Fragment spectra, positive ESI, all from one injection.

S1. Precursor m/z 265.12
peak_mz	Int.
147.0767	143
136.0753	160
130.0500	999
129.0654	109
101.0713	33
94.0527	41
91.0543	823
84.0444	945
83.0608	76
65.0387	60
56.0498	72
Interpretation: By mass alone: 147.0767 C5H11N2O3+, 130.0500 C5H8NO3+, 129.0654 C5H9N2O2+, 91.0543 C7H7+, 84.0444 C4H6NO+, 83.0608 C4H7N2+, 65.0387 C5H5+, 56.0498 C3H6N+. Possible markers: 91.0543 (benzyl or tropylium), 84.0444 (glutamate or glutamine fragment). Formula: undetermined. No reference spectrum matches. Eluted at 6.1 min.

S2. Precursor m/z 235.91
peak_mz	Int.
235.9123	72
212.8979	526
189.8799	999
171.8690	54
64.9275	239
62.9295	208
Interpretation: Likely inorganic or metal-containing ion. Confidence 0.80. Eluted at 6.1 min.

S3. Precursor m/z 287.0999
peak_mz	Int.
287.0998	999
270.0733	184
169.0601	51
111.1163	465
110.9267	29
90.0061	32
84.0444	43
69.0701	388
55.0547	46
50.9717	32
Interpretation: By mass alone: 84.0444 C4H6NO+, 69.0701 C5H9+, 55.0547 C4H7+. Formula: undetermined. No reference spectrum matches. Eluted at 6.0 min.

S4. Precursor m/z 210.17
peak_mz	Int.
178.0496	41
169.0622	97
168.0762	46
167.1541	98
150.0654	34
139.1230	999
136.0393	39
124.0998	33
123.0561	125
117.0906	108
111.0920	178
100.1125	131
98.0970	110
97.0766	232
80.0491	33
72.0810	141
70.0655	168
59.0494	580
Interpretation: By mass alone: 167.1541 C10H19N2+, 139.1230 C8H15N2+, 111.0920 C6H11N2+. Formula: undetermined. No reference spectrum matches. Eluted at 6.1 min.

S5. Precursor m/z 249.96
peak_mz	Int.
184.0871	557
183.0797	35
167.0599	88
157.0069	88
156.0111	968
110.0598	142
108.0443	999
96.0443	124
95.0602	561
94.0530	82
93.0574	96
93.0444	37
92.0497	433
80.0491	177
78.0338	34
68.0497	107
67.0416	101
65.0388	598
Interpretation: Formula: undetermined. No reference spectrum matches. Eluted at 6.1 min.

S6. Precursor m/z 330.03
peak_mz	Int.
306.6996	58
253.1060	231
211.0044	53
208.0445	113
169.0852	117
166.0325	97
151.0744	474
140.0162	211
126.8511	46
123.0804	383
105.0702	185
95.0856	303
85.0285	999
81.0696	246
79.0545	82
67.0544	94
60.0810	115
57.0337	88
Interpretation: By mass alone: 123.0804 C8H11O+, 105.0702 C8H9+, 95.0856 C7H11+, 85.0285 C4H5O2+, 81.0696 C6H9+, 79.0545 C6H7+, 67.0544 C5H7+, 60.0810 C3H10N+, 57.0337 C3H5O+. Possible markers: 85.0285 (the acylcarnitine marker). Formula: undetermined. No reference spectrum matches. Eluted at 6.1 min.

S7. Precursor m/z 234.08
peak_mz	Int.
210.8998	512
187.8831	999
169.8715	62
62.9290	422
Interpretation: Likely inorganic or metal-containing ion. Confidence 0.80. Eluted at 6.1 min.

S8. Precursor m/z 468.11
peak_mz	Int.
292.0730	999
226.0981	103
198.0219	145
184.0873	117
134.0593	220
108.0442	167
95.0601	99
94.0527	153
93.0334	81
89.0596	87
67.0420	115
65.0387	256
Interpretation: By mass alone: 108.0442 C6H6NO+, 95.0601 C5H7N2+, 93.0334 C6H5O+, 89.0596 C4H9O2+, 65.0387 C5H5+. Formula: undetermined. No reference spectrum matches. Eluted at 6.0 min.

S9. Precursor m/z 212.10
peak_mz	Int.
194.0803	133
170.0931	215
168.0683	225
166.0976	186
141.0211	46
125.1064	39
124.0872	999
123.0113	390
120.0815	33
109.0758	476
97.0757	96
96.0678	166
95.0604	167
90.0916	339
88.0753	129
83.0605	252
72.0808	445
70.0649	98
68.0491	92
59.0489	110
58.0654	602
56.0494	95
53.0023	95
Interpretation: By mass alone: 97.0757 C5H9N2+, 90.0916 C4H12NO+, 88.0753 C4H10NO+, 83.0605 C4H7N2+, 72.0808 C4H10N+, 70.0649 C4H8N+, 68.0491 C4H6N+, 59.0489 C3H7O+, 58.0654 C3H8N+, 56.0494 C3H6N+. Formula: undetermined. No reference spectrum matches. Eluted at 6.1 min.

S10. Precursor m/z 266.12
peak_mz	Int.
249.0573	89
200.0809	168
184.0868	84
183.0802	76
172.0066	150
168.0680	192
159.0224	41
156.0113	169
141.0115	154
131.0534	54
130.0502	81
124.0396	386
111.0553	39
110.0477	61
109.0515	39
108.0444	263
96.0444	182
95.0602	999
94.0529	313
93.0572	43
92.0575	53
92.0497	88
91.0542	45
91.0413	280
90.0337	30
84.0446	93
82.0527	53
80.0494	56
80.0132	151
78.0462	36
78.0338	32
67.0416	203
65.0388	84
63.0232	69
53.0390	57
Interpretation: By mass alone: 124.0396 C6H6NO2+, 108.0444 C6H6NO+, 96.0444 C5H6NO+, 92.0497 C6H6N+, 84.0446 C4H6NO+, 80.0494 C5H6N+, 80.0132 C4H2NO+, 65.0388 C5H5+, 63.0232 C5H3+, 53.0390 C4H5+. Formula: undetermined. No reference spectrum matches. Eluted at 6.1 min.

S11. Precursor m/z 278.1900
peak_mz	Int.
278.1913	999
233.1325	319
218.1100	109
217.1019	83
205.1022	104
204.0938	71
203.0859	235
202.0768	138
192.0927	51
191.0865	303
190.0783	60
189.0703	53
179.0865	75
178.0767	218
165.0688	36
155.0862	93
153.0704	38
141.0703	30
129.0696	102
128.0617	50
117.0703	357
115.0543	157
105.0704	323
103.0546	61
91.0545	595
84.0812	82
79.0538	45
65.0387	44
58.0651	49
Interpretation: By mass alone: 141.0703 C11H9+, 129.0696 C10H9+, 117.0703 C9H9+, 115.0543 C9H7+, 105.0704 C8H9+, 103.0546 C8H7+, 91.0545 C7H7+, 84.0812 C5H10N+, 79.0538 C6H7+, 65.0387 C5H5+, 58.0651 C3H8N+. Possible markers: 91.0545 (benzyl or tropylium). Formula: undetermined. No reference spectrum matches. Eluted at 6.1 min.

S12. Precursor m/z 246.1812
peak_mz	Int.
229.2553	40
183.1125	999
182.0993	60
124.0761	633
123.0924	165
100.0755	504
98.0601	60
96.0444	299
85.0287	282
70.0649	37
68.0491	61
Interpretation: By mass alone: 100.0755 C5H10NO+, 98.0601 C5H8NO+, 96.0444 C5H6NO+, 85.0287 C4H5O2+, 68.0491 C4H6N+. Formula: undetermined. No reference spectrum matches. Eluted at 6.1 min.

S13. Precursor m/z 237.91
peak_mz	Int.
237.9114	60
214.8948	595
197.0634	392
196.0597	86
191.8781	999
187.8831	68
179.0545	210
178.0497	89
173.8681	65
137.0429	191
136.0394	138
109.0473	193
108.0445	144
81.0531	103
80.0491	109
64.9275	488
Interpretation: Likely inorganic or metal-containing ion. A better scan would help confirm this. Confidence 0.78. Eluted at 6.1 min.

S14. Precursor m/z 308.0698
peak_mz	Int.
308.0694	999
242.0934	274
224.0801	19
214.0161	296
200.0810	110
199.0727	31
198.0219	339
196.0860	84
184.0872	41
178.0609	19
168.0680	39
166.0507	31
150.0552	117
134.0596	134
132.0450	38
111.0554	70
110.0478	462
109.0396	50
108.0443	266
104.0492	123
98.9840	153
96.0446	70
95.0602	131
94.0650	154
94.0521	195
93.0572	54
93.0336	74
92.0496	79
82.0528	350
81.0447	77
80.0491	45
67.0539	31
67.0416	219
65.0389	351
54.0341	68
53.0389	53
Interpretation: By mass alone: 134.0596 C8H8NO+, 111.0554 C5H7N2O+, 109.0396 C5H5N2O+, 108.0443 C6H6NO+, 104.0492 C7H6N+, 96.0446 C5H6NO+, 95.0602 C5H7N2+, 94.0650 C6H8N+, 93.0336 C6H5O+, 92.0496 C6H6N+, 81.0447 C4H5N2+, 80.0491 C5H6N+, 67.0539 C5H7+, 65.0389 C5H5+, 54.0341 C3H4N+, 53.0389 C4H5+. Formula: undetermined. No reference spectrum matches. Eluted at 6.1 min.

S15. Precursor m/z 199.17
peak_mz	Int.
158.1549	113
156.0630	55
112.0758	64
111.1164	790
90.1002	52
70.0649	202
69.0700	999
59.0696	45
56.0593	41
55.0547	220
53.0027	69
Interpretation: By mass alone: 111.1164 C8H15+, 69.0700 C5H9+, 55.0547 C4H7+. Formula: undetermined. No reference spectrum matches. Eluted at 6.1 min.

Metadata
Organism: Homo sapiens
Mass spectrometer: Q Exactive
Preparation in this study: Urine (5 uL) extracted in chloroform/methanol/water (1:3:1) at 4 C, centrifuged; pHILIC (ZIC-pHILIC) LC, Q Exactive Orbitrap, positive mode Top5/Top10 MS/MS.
Run details: method: pHILIC, Q Exactive, positive mode MS/MS; clinical group: resistant hypertension patients; extract: chloroform/methanol/water (1:3:1); smoking: NonSmoker; material: urine
Project: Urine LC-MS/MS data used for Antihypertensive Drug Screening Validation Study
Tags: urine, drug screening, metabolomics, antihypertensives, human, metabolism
